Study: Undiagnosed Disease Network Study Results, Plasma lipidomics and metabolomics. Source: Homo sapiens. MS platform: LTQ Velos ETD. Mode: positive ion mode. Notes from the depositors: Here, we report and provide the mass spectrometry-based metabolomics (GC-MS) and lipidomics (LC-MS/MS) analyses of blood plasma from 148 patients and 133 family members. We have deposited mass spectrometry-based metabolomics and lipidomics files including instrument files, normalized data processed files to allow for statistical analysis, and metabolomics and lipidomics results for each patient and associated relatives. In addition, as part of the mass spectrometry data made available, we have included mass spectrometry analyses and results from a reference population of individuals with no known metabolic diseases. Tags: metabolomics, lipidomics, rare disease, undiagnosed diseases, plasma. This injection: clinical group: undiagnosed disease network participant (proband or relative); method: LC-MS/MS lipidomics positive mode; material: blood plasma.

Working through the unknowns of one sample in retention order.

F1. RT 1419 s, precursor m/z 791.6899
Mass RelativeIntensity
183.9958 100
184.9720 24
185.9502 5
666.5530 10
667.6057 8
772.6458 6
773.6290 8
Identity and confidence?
Best ion formula, uncertain: C45H94N2O6P+. The selected precursor is its M+2 isotope peak.

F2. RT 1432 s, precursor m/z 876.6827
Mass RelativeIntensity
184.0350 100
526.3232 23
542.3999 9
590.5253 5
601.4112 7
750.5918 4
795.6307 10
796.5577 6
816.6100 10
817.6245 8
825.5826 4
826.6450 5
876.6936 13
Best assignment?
Best ion formula, uncertain: C52H95NO7P+. A better scan would help confirm this.

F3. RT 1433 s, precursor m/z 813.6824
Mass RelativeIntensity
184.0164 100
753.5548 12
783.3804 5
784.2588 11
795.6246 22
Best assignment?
[M+H]+ of SM 42:2;O2, C47H93N2O6P. A better scan would help confirm this. Estimated probability 0.93.
Fragment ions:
- 184.0164 = C7H7NO3P+

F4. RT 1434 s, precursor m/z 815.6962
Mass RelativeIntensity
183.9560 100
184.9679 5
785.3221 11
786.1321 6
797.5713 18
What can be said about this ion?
Best ion formula, uncertain: C47H96N2O6P+. A better scan would help confirm this.

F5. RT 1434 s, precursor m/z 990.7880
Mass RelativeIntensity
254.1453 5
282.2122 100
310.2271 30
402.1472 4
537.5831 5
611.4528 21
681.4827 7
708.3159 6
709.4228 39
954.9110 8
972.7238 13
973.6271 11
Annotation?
Best ion formula, uncertain: C59H109NO8P+. A better scan would help confirm this.

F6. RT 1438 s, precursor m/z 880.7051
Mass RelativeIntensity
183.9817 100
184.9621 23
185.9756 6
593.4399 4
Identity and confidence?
Best ion formula, uncertain: C52H97NO7P+. The selected precursor is its M+2 isotope peak.

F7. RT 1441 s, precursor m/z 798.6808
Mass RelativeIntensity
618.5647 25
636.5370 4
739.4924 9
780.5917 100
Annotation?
Best ion formula, uncertain: C47H92NO8+. Some main peaks are unassigned, so the spectrum may be mixed.

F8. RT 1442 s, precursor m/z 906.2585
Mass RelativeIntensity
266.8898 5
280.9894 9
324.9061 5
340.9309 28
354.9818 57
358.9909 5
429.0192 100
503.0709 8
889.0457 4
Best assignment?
Likely siloxane background ion. A better scan would help confirm this. Estimated probability 0.93.

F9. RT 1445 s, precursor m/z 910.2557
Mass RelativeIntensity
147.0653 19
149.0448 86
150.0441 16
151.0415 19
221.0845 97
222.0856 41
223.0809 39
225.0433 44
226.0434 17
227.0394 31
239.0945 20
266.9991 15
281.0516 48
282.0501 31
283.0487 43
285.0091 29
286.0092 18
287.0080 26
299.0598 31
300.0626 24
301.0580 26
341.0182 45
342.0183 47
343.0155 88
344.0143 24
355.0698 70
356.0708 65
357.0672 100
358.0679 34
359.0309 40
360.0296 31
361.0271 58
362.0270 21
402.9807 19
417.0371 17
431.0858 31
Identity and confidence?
Low-mass fragments fit 149.0448 C5H9O5+, 147.0653 C6H11O4+.

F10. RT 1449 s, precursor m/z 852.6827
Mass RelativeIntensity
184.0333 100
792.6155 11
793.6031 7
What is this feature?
Composition C50H95NO7P+; not identified further. A better scan would help confirm this.

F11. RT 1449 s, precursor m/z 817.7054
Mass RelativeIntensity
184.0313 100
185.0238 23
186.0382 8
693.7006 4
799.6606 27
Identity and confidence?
A weak lead: SM 42:1;O2, C47H95N2O6P, [M+H]+. The selected precursor is its M+2 isotope peak. Estimated probability 0.64.

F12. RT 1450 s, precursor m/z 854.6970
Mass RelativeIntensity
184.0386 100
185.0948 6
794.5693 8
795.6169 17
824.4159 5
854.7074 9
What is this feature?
Best ion formula, uncertain: C50H97NO7P+. A better scan would help confirm this. Estimated probability 0.69.
Fragment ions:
- 184.0386 = C11H6NO2+
- 854.7074 = C50H97NO7P+ (precursor)

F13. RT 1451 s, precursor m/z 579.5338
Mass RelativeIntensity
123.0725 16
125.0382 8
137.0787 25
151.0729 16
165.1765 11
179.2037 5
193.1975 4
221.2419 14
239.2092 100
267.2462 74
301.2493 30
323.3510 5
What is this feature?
Composition C37H71O4+; not identified further. A better scan would help confirm this. Some main peaks are unassigned, so the spectrum may be mixed.

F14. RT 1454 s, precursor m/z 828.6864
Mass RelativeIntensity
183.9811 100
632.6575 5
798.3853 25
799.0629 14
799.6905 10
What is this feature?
Best ion formula, uncertain: C48H95NO7P+. A better scan would help confirm this.

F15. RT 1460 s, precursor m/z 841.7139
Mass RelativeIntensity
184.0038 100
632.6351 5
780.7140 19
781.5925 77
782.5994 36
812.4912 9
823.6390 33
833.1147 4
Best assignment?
Best ion formula, uncertain: C49H98N2O6P+. A better scan would help confirm this. Some main peaks are unassigned, so the spectrum may be mixed.
